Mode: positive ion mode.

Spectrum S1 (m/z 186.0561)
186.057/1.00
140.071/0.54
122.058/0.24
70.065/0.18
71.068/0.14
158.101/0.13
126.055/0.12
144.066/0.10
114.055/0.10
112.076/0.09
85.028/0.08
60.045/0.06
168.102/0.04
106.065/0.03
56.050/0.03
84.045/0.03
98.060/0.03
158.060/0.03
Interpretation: Ion formula probably C6H13NNaO2S+. Another ion of the same compound would help confirm this. Eluted at 7.0 min.

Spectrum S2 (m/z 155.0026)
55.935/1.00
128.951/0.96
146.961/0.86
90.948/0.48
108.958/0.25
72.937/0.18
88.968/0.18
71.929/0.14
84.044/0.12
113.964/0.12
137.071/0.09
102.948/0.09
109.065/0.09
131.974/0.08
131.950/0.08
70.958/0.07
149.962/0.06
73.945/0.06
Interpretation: Likely inorganic or metal-containing ion. Estimated probability 0.80. Eluted at 6.9 min.

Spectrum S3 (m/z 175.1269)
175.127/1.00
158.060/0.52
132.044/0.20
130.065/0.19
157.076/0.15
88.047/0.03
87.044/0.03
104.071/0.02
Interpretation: Ion formula probably C7H16N3O2+. What was isolated is the M+1 isotope of that ion. Eluted at 6.9 min.

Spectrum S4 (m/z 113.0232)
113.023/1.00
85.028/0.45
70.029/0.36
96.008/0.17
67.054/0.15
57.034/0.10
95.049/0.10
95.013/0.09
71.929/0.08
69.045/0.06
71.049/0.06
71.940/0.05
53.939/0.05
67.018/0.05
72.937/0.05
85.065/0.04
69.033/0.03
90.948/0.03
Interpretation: Mass differences fit H2O to 95.013, CO to 85.028, CH2O2 to 67.018. Composition C5H5O3+; not identified further. This scan alone may not settle the call. Eluted at 6.9 min.

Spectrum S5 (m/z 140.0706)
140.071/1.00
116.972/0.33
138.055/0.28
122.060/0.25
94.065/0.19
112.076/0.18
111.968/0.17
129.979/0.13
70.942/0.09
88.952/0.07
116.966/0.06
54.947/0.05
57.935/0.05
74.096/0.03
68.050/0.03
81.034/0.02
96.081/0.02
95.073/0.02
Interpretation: Mass differences fit H2O to 122.060, CO to 112.076, CH2O2 to 94.065. Composition C7H10NO2+; not identified further. Eluted at 7.0 min.

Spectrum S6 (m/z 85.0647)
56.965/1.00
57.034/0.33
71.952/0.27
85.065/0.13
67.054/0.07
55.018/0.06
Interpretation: Mass differences fit C2H4 to 57.034. Ion C5H9O+, likely [M+H]+ of C5H8O; structure open. Eluted at 6.9 min.

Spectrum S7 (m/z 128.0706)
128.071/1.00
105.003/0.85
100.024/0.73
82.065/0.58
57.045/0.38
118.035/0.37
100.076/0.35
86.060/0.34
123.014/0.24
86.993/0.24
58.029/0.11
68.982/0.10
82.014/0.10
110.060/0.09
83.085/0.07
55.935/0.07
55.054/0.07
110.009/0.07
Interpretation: Mass differences fit H2O to 110.060, CO to 100.076, C2H2O to 86.060, CH2O2 to 82.065. Ion formula probably C6H10NO2+. Eluted at 6.9 min.

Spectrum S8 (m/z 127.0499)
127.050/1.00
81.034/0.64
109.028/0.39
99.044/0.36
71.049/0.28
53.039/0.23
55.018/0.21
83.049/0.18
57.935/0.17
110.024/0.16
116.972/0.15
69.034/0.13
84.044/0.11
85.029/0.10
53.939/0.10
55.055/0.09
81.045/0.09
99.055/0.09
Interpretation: Mass differences fit NH3 to 110.024, CO to 99.055, HNCO to 84.044, CH2O2 to 81.045. Ion C5H7N2O2+, likely [M+H]+ of C5H6N2O2; structure open. Eluted at 6.9 min.

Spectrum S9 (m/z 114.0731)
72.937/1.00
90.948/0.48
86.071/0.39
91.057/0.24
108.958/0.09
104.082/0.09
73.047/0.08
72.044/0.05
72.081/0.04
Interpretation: No formula scored well. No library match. Eluted at 6.9 min.

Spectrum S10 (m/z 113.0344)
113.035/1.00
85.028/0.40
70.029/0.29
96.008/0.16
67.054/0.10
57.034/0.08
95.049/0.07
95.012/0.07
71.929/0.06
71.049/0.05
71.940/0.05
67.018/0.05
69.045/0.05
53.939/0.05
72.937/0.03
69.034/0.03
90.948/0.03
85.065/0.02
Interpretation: Mass differences fit NH3 to 96.008, HNCO to 70.029, CO2 to 69.045. Ion C4H5N2O2+, likely [M+H]+ of C4H4N2O2; structure open. Eluted at 6.9 min.

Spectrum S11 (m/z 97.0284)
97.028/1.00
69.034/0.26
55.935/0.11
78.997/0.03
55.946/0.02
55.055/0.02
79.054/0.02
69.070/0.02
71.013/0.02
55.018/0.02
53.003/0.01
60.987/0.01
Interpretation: Mass differences fit CO to 69.034. Main product ions: 71.013 C3H3O2+, 69.034 C4H5O+, 55.018 C3H3O+, 53.003 C3HO+. Ion formula probably C5H5O2+. Estimated probability 0.62. Eluted at 6.9 min.
Possible structures for C5H4O2 [M+H]+ (probability): 0.22 4-Pyrone, O=c1ccocc1 | 0.05 Furfural, O=Cc1ccco1 | 0.73 other

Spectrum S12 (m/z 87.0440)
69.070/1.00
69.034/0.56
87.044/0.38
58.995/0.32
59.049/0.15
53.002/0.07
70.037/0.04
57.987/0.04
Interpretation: Mass differences fit H2O to 69.034, CO to 59.049. Composition C4H7O2+; not identified further. This scan alone may not settle the call. Eluted at 6.9 min.

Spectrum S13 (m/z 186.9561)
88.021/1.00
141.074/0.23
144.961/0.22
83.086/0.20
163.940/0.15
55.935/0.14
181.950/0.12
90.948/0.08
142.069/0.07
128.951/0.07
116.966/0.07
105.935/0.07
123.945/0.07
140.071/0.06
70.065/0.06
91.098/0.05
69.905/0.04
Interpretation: Likely inorganic or metal-containing ion. This scan alone may not settle the call. Estimated probability 0.78. Eluted at 6.9 min.

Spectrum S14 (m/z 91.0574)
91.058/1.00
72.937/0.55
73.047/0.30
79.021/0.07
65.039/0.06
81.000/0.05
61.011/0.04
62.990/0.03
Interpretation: Mass differences fit H2O to 73.047. No formula scored well. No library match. Eluted at 6.9 min.

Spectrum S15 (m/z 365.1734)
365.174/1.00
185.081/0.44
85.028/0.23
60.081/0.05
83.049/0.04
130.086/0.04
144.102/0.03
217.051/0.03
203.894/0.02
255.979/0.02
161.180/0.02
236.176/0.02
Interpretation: Main product ions: 185.081 C9H13O4+, 85.028 C4H5O2+, 83.049 C5H7O+, 60.081 C3H10N+. Ion C15H29N2O6S+, likely [M+H]+ of C15H28N2O6S; structure open. Estimated probability 0.72. Eluted at 6.9 min.
Possible structures for C15H28N2O6S [M+H]+ (probability): 0.12 CC(SCC(N)C(=O)O)C(C)C(=O)OC(CC(=O)[O-])C[N+](C)(C)C (in silico) | 0.88 other

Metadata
Source: Homo sapiens
Preparation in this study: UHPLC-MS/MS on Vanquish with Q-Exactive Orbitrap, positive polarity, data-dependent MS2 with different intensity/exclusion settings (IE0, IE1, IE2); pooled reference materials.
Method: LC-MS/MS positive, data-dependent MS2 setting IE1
Treatment: nonsmokers
Material: urine
Dataset: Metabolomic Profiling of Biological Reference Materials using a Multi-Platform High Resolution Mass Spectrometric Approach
Keywords: Metabolomics, Biofluid
